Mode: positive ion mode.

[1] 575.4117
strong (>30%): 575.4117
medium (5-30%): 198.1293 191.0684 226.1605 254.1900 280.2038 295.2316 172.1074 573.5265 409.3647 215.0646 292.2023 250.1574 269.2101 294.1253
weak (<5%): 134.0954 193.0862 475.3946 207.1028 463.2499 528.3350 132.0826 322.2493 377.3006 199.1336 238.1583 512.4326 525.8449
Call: Low-mass fragments fit 172.1074 C7H14N3O2+. Retention 25.9 min.

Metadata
Organism or sample type: Pseudomonas aeruginosa
Mass spectrometer: timsTOF Pro
Preparation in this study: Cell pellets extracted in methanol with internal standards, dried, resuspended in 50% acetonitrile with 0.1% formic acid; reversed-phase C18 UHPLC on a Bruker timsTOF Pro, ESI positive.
Time: grown to OD600 about 2
Method: reversed-phase C18 LC-MS, ESI positive, timsTOF Pro
Material: bacterial cell pellet
Extract: methanol
Strain: isolate ESP088
Medium: LB medium
Title: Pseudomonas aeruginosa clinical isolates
Tags: Pseudomonas aeruginosa
MassIVE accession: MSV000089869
